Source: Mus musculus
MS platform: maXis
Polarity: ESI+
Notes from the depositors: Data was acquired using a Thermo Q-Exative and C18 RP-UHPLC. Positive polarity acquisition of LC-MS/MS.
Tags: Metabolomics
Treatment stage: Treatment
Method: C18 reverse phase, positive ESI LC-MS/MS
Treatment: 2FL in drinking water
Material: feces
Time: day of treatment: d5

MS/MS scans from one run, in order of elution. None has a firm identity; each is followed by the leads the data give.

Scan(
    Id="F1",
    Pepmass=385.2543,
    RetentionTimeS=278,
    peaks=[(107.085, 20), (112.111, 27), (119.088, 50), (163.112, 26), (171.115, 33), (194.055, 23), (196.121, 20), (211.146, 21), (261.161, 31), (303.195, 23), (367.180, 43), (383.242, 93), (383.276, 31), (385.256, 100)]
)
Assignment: By mass alone: 112.111 C7H14N+.

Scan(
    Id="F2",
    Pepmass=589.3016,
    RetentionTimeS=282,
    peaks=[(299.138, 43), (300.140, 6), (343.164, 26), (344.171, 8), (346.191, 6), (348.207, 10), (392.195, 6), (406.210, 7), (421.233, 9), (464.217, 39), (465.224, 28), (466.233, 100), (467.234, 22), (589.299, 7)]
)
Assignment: Ion C33H41N4O6+, likely [M+H]+ of C33H40N4O6; structure open. Likely class: Tetrapyrroles and derivatives. (p = 0.84).
Assigned peaks: 299.138: C17H19N2O3+ | 346.191: C22H24N3O+ | 348.207: C22H26N3O+ | 392.195: C23H26N3O3+ | 421.233: C22H33N2O6+ | 464.217: C26H30N3O5+ | 465.224: C28H33O6+ | 466.233: C26H32N3O5+ | 589.299: precursor
Ranked candidates for C33H40N4O6 [M+H]+: CC=C1C(=CC2=NC(=Cc3[nH]c(CC4NC(=O)C(CC)=C4C)c(C)c3CCC(=O)O)C(CCC(=O)O)=C2C)NC(=O)C1C (in silico) (13%) | something else (87%)

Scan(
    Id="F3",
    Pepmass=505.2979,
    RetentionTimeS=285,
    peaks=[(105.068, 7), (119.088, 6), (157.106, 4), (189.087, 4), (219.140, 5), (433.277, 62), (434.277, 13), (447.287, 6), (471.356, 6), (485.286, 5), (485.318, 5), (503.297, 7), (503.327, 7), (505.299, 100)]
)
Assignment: Unassigned.

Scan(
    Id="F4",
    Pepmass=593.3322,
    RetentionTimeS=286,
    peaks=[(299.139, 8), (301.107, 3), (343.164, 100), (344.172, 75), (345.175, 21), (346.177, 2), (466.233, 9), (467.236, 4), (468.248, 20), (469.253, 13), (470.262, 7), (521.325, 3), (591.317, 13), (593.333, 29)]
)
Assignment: Ion C33H45N4O6+, likely [M+H]+ of C33H44N4O6; structure open. Likely class: Tetrapyrroles and derivatives. (p = 0.86).
Assigned peaks: 299.139: C17H19N2O3+ | 466.233: C26H32N3O5+ | 468.248: C26H34N3O5+ | 470.262: C26H36N3O5+ | 593.333: precursor
Ranked candidates for C33H44N4O6 [M+H]+: CCC1=C(C)C(=O)NC1CC1=NC(=Cc2[nH]c(CC3NC(=O)C(CC)C3C)c(C)c2CCC(=O)O)C(CCC(=O)O)=C1C (in silico) (12%) | CCC=C(C)C(Cc1[nH]c(C=C2N=C(CC3NC(=O)C(C)=C3CC)C(C)=C2CCC(=O)O)c(CCC(=O)O)c1C)NC=O (4%) | something else (84%)

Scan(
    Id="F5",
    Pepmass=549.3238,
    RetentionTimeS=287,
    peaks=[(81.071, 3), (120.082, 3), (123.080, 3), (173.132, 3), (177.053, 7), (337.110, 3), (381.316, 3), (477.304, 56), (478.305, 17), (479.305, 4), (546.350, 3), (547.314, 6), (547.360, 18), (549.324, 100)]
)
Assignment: By mass alone: 120.082 C8H10N+, 81.071 C6H9+.

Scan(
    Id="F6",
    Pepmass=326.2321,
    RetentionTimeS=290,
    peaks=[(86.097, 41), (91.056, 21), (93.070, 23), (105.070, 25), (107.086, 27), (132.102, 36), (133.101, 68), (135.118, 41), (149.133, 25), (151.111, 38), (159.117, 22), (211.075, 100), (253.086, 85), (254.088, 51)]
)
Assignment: Tentative composition C18H32NO4+. (p = 0.88).
Assigned peaks: 86.097: C5H12N+ | 91.056: C7H7+ | 93.070: C7H9+ | 105.070: C8H9+ | 107.086: C8H11+ | 132.102: C6H14NO2+ | 133.101: C10H13+ | 135.118: C10H15+ | 149.133: C11H17+ | 151.111: C10H15O+ | 159.117: C12H15+

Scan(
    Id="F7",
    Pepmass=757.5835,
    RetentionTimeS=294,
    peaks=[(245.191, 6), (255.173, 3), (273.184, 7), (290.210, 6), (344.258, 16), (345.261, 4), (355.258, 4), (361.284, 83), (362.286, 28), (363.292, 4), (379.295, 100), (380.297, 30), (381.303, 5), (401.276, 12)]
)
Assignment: Tentative composition C44H77N4O6+. (p = 0.58).
Assigned peaks: 245.191: C17H25O+ | 273.184: C18H25O2+ | 344.258: C22H34NO2+ | 361.284: C22H37N2O2+ | 401.276: C19H37N4O5+

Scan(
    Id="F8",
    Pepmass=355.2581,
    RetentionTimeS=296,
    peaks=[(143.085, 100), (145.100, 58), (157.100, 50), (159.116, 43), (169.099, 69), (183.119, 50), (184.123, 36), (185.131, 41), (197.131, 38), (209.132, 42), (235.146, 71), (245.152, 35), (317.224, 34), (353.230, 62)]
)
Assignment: Tentative composition C22H36NaO2+. A better scan would help confirm this. (p = 0.70).
Assigned peaks: 143.085: C11H11+ | 159.116: C12H15+

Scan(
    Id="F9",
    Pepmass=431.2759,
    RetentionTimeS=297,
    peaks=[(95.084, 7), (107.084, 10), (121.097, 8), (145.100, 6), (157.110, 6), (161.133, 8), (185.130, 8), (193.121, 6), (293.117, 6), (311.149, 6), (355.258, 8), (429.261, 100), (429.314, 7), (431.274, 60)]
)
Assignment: Composition C24H40NaO5+; not identified further. A better scan would help confirm this.

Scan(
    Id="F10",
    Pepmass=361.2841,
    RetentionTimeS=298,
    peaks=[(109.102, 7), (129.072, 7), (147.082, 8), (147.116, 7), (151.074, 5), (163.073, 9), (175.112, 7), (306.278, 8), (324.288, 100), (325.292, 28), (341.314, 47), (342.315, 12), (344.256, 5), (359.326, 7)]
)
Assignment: Composition C22H37N2O2+; not identified further. A better scan would help confirm this. Much of the strong signal is not assigned to this ion.

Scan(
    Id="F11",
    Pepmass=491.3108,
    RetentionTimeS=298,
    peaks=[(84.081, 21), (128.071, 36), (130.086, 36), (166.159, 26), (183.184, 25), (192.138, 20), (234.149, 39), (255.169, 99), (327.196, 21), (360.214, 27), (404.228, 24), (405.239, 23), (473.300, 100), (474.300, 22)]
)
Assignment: Ion C27H43N2O6+, likely [M+H]+ of C27H42N2O6; structure open. (p = 0.72).
Assigned peaks: 84.081: C5H10N+ | 128.071: C6H10NO2+ | 130.086: C6H12NO2+ | 166.159: C11H20N+ | 183.184: C11H23N2+ | 192.138: C12H18NO+ | 234.149: C14H20NO2+ | 255.169: C13H23N2O3+ | 327.196: C21H27O3+ | 360.214: C21H30NO4+ | 405.239: C22H33N2O5+ (loss of C5H10O) | 473.300: C27H41N2O5+ (loss of H2O)

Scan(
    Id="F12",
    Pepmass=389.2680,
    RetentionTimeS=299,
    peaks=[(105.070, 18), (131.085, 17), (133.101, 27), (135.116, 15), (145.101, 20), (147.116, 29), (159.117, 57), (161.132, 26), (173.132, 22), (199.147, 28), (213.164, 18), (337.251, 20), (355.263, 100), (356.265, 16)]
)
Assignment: Composition C24H37O4+; not identified further. Likely class: Steroids and steroid derivatives. (p = 0.99).
Assigned peaks: 105.070: C8H9+ | 131.085: C10H11+ | 133.101: C10H13+ | 135.116: C10H15+ | 145.101: C11H13+ | 147.116: C11H15+ | 159.117: C12H15+ | 161.132: C12H17+ | 173.132: C13H17+ | 199.147: C15H19+ | 213.164: C16H21+

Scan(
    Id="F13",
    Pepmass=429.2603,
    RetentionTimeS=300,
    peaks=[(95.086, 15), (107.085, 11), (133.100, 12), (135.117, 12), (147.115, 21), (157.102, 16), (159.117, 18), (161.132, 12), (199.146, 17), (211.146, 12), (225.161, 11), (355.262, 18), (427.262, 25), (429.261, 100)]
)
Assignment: Tentative composition C24H38NaO5+. (p = 0.54).
Assigned peaks: 95.086: C7H11+ | 107.085: C8H11+ | 133.100: C10H13+ | 135.117: C10H15+ | 157.102: C12H13+ | 159.117: C12H15+ | 161.132: C12H17+ | 429.261: precursor

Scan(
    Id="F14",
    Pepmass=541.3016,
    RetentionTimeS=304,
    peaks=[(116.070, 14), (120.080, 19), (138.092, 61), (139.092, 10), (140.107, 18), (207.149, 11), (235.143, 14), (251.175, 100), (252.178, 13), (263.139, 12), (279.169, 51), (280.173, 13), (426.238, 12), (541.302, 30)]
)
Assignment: Tentative composition C29H41N4O6+. A better scan would help confirm this. (p = 0.73).
Assigned peaks: 116.070: C5H10NO2+ | 120.080: C8H10N+ | 138.092: C8H12NO+ | 140.107: C8H14NO+ | 207.149: C12H19N2O+ | 235.143: C13H19N2O2+ | 251.175: C14H23N2O2+ | 263.139: C14H19N2O3+ | 279.169: C15H23N2O3+ | 426.238: C24H32N3O4+ | 541.302: precursor

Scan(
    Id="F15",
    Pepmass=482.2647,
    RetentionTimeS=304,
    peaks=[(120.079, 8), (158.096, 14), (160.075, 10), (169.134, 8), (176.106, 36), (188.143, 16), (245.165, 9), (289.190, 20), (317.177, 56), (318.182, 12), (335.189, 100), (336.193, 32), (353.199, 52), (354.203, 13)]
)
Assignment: Ranked ion formulas (unconfirmed): C27H36N3O5+ (100% of fragment height).

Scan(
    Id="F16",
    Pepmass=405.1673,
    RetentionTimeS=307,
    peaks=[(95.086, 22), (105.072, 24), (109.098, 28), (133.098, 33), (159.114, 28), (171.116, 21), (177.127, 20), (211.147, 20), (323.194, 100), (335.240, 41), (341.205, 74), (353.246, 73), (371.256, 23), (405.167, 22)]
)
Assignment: By mass alone: 95.086 C7H11+.

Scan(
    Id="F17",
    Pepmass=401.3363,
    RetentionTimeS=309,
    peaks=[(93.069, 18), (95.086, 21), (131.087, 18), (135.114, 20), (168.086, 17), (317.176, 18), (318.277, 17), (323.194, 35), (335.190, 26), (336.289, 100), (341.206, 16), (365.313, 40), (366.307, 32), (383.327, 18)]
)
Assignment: Mass differences fit H2O to 383.327, 2 H2O to 365.313. By mass alone: 95.086 C7H11+.

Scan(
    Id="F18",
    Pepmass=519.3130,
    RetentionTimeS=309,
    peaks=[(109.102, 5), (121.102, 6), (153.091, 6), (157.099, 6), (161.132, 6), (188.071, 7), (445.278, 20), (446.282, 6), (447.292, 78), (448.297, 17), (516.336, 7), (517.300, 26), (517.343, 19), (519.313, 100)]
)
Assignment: Ion C24H48NaO10+, likely [M+Na]+ of C24H48O10; structure open. A better scan would help confirm this. (p = 0.74).
Assigned peaks: 109.102: C8H13+ | 121.102: C9H13+ | 153.091: C9H13O2+ | 161.132: C12H17+ | 519.313: precursor
Ranked candidates for C24H48O10 [M+Na]+: CC(O)COC(C)COC(C)COC(C)COC(C)COC(C)COC(C)COCCC(=O)O (16%) | CC(O)COC(C)COC(C)COC(C)COC(C)COC(C)COC(C)COC(C)C(=O)O (in silico) (3%) | something else (81%)

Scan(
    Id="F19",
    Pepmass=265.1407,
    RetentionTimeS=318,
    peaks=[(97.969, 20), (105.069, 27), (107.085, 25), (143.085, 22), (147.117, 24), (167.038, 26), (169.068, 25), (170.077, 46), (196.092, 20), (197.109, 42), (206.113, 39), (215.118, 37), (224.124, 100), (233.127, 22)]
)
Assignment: By mass alone: 107.085 C8H11+.

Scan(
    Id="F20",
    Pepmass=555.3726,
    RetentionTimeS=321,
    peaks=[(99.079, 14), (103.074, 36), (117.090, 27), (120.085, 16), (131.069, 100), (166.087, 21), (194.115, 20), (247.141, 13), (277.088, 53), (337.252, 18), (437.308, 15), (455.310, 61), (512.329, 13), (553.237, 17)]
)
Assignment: Not annotated.

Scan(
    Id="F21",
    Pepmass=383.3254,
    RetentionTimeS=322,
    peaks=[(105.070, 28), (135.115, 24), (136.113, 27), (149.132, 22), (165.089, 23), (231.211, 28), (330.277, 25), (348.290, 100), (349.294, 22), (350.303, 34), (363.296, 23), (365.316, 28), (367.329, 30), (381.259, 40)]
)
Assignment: Mass differences fit H2O to 365.316, H2O + NH3 to 348.290. By mass alone: 136.113 C9H14N+, 105.070 C8H9+.

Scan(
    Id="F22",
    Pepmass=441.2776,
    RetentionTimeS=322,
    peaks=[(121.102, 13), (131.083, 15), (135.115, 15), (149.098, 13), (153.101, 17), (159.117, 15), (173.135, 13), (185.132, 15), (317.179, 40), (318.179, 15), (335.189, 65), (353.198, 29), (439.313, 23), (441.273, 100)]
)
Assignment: By mass alone: 159.117 C12H15+, 121.102 C9H13+.

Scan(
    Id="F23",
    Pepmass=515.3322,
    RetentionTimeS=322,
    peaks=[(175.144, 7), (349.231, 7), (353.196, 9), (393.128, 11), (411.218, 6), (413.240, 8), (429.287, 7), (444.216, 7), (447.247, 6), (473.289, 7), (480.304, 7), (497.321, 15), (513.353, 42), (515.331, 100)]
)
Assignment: Tentative composition C26H47N2O8+. A better scan would help confirm this.

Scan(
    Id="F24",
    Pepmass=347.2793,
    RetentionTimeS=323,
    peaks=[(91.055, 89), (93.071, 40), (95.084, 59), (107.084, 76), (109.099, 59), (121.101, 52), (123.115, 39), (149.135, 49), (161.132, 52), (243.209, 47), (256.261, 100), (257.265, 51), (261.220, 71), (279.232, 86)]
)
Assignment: Composition C19H39O5+; not identified further. A better scan would help confirm this.

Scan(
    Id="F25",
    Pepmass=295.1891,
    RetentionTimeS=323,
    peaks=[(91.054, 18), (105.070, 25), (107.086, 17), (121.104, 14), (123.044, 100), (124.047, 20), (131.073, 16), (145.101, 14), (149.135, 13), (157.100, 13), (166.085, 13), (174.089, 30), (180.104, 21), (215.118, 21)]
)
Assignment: Composition C17H27O4+; not identified further. A better scan would help confirm this. (p = 0.95).
Assigned peaks: 91.054: C7H7+ | 105.070: C8H9+ | 107.086: C8H11+ | 123.044: C7H7O2+ | 145.101: C11H13+ | 157.100: C12H13+

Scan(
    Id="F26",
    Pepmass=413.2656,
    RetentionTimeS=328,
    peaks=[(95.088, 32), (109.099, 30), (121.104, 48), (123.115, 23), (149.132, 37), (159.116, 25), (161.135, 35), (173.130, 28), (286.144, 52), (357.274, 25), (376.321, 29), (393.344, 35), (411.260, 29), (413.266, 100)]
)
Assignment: Composition C24H38NaO4+; not identified further. A better scan would help confirm this.

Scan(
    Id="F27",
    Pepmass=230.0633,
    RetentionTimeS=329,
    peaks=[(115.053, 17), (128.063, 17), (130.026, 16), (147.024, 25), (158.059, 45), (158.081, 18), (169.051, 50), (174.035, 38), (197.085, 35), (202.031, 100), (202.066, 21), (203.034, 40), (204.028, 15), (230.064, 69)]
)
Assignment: Tentative composition C13H12NOS+.

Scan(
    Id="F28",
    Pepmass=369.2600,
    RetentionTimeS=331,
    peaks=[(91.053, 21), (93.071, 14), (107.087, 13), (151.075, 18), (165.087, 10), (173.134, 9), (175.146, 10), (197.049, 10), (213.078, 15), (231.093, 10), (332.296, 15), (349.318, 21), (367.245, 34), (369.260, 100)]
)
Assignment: Tentative composition C19H38NaO5+. This ion alone may not settle the call.

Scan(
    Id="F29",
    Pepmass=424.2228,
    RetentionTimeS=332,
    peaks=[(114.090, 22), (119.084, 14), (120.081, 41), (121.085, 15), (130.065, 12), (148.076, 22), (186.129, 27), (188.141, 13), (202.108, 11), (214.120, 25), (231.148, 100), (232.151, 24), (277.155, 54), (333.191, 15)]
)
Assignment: Tentative composition C24H30N3O4+. (p = 0.76).
Assigned peaks: 120.081: C8H10N+ | 130.065: C9H8N+ | 148.076: C9H10NO+ | 186.129: C13H16N+ | 202.108: C9H16NO4+ | 231.148: C14H19N2O+ | 277.155: C15H21N2O3+
